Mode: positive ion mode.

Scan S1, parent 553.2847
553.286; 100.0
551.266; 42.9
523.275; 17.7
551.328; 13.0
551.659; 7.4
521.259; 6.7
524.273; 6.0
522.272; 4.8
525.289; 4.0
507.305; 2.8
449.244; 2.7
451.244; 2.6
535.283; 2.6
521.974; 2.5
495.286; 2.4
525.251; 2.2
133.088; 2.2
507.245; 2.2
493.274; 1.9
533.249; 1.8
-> Mass differences fit CH2O to 523.275, CH4O to 521.259. It comes off at 410 s.

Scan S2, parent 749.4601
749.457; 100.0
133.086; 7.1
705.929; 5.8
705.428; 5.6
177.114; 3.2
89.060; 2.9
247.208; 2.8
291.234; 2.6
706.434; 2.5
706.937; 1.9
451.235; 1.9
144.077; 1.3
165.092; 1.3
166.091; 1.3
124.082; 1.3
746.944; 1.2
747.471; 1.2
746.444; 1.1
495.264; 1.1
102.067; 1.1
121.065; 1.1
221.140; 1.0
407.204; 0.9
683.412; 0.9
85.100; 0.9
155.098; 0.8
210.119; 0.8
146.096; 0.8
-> Tentative composition C34H69O17+. A better scan would help confirm this. It comes off at 413 s.

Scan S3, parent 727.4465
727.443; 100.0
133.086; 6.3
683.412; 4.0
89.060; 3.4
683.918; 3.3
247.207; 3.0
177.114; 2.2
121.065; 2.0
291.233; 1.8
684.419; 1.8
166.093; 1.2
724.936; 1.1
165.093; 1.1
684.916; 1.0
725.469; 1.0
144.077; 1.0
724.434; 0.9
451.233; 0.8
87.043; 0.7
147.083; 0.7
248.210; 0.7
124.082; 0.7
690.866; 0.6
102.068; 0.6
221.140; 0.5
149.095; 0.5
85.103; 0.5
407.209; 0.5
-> Small ions: 89.060 C4H9O2+, 87.043 C4H7O2+. Commonly read as 89.060 (polyethylene glycol unit), though other structures fit. It comes off at 414 s.

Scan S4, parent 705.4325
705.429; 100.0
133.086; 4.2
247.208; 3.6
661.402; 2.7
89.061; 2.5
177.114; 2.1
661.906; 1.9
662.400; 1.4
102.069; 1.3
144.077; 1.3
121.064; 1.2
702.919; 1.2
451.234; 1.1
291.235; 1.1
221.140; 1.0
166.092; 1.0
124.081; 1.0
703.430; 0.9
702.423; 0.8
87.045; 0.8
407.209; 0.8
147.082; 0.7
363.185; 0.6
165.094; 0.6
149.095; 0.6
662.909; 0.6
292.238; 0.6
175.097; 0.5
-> Tentative composition C32H65O16+. A better scan would help confirm this. It comes off at 414 s.

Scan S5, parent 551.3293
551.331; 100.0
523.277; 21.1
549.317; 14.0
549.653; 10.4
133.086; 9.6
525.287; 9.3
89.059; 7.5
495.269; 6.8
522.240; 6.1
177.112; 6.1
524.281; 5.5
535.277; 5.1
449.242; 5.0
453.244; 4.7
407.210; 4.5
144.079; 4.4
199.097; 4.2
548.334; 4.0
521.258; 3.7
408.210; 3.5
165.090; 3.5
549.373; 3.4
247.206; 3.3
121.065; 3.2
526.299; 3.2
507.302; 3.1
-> Mass differences fit C4H8 to 495.269. Small ions: 89.059 C4H9O2+. Commonly read as 89.059 (polyethylene glycol unit), though other structures fit. It comes off at 414 s.

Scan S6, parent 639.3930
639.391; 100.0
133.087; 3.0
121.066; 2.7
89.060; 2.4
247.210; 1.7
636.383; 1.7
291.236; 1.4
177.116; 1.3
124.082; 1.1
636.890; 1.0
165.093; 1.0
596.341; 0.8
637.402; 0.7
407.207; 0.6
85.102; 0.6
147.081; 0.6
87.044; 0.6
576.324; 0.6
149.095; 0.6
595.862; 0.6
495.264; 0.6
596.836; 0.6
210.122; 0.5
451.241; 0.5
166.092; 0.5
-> Small ions: 89.060 C4H9O2+, 87.044 C4H7O2+, 85.102 C6H13+. Commonly read as 89.060 (polyethylene glycol unit), though other structures fit. It comes off at 417 s.

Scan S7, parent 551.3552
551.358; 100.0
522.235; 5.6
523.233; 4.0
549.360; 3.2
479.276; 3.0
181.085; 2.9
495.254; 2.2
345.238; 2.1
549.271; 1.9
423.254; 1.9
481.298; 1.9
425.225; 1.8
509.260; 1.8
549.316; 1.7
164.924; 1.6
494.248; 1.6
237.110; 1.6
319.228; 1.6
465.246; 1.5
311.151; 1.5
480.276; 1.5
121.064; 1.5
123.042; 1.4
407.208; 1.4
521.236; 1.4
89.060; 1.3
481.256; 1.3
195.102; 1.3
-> Composition C29H52NaO8+; not identified further. A better scan would help confirm this. It comes off at 425 s.

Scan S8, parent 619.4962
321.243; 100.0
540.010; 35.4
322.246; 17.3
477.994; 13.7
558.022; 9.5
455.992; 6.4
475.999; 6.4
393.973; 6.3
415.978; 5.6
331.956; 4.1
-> Tentative composition C36H68NaO6+. A better scan would help confirm this. It comes off at 437 s.
Fragment ions: 321.243 C20H33O3+

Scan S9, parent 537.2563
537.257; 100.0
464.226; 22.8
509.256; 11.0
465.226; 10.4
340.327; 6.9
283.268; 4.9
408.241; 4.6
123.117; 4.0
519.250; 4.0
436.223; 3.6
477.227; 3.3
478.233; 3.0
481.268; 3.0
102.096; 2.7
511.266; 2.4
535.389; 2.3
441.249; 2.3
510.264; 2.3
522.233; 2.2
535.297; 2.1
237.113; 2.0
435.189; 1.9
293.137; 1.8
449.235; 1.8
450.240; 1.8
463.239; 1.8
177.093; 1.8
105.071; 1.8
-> Mass differences fit CO to 509.256. Small ions: 123.117 C9H15+. It comes off at 449 s.

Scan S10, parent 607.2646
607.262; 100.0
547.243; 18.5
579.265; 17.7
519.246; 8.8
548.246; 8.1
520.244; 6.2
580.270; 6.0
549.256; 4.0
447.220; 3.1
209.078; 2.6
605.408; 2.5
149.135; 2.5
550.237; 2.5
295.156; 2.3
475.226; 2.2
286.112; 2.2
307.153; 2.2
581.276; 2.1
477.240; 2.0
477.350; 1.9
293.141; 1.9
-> Mass differences fit CO to 579.265, C2H4O2 to 547.243. It comes off at 455 s.

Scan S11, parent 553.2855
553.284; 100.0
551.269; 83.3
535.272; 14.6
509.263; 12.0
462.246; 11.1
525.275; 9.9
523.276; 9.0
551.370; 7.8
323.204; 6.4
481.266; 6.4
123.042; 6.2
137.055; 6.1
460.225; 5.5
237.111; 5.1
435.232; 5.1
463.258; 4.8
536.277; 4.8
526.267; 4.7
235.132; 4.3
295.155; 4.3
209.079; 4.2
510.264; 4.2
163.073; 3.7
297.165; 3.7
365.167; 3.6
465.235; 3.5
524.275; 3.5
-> Mass differences fit H2O to 535.272, CH2O to 523.276. Tentative formulas, best first: C26H41N4O9+, score 0.19. It comes off at 457 s.

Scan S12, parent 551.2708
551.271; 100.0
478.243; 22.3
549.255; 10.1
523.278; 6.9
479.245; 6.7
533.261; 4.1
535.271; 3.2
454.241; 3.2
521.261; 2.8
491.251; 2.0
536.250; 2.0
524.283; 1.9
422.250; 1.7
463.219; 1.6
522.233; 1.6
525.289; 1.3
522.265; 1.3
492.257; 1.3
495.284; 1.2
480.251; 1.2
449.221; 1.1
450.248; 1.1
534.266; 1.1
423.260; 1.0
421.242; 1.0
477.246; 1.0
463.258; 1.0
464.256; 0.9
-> Mass differences fit H2O to 533.261, CO to 523.278, CH2O to 521.261. Tentative formulas, best first: C31H39N2O7+, score 0.31. It comes off at 463 s.

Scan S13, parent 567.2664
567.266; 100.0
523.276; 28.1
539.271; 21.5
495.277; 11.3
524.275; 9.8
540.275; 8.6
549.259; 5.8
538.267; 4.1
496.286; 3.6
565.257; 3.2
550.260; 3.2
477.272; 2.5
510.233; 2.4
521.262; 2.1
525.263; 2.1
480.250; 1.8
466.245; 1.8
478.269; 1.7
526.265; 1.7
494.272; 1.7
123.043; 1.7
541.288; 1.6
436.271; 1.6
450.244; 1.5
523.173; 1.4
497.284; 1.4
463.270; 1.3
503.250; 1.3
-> Mass differences fit CO to 539.271, CO2 to 523.276. Tentative formulas, best first: C31H39N2O8+, score 0.45. It comes off at 471 s.

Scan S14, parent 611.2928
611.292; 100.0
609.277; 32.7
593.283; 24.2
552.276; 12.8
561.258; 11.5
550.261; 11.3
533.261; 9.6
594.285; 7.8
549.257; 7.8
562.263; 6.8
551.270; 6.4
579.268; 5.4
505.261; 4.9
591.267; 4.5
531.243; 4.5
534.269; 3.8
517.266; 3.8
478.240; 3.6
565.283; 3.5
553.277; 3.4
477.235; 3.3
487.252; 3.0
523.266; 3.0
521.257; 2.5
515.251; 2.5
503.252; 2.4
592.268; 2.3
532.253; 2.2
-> Mass differences fit H2O to 593.283, CH4O to 579.268, CH2O2 to 565.283, C2H4O2 to 551.270. Tentative formulas, best first: C33H43N2O9+, score 0.21. It comes off at 472 s.

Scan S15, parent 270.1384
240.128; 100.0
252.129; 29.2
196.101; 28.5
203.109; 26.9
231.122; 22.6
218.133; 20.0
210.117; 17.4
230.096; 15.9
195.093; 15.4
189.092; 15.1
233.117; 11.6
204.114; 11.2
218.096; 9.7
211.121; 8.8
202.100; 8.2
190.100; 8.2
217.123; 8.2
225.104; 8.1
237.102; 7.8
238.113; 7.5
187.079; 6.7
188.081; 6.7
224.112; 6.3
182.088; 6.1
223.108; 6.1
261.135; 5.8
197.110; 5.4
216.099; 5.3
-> Mass differences fit H2O to 252.129, CH2O to 240.128, C2H4O2 to 210.117. It comes off at 473 s.

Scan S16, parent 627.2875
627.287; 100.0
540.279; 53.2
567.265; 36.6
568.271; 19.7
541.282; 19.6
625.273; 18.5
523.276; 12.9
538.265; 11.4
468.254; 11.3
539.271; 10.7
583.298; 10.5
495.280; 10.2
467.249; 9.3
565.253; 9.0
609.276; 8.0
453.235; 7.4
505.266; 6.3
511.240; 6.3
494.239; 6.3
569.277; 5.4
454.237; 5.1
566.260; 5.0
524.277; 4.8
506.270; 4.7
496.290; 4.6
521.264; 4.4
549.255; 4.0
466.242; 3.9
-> Mass differences fit H2O to 609.276, CO2 to 583.298, C2H4O2 to 567.265. Tentative formulas, best first: C33H43N2O10+, score 0.29. It comes off at 474 s.

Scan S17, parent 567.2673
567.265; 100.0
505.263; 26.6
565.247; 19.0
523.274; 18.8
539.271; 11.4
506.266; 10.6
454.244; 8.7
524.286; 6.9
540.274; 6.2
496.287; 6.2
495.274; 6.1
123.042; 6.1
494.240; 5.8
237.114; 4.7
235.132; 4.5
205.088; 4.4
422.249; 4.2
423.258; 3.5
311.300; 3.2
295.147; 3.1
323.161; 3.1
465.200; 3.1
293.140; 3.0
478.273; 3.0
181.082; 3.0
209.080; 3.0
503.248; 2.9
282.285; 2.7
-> Mass differences fit CO to 539.271, CO2 to 523.274, CH2O2 + H2O to 503.248. It comes off at 509 s.

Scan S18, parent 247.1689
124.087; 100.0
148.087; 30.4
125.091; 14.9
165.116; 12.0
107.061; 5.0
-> Tentative composition C12H19N6+. It comes off at 512 s.
Fragment ions: 107.061 C6H7N2+ loss of C6H12N4; 124.087 C6H10N3+ loss of C6H9N3; 148.087 C8H10N3+ loss of C4H9N3

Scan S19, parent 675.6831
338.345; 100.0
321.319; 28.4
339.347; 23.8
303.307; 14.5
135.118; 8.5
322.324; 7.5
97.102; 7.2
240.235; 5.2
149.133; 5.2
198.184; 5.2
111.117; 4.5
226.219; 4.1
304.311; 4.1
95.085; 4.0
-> Possibly a dimer of the ion at 338.345. Small ions: 149.133 C11H17+, 97.102 C7H13+. It comes off at 548 s.

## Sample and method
Organism or sample type: Ceratotherium simum simum
Mass spectrometer: maXis
Preparation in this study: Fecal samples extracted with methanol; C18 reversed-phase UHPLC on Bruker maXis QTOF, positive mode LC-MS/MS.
Run details: method: C18 UHPLC, Bruker maXis QTOF, positive mode; extract: methanol; material: feces
Study: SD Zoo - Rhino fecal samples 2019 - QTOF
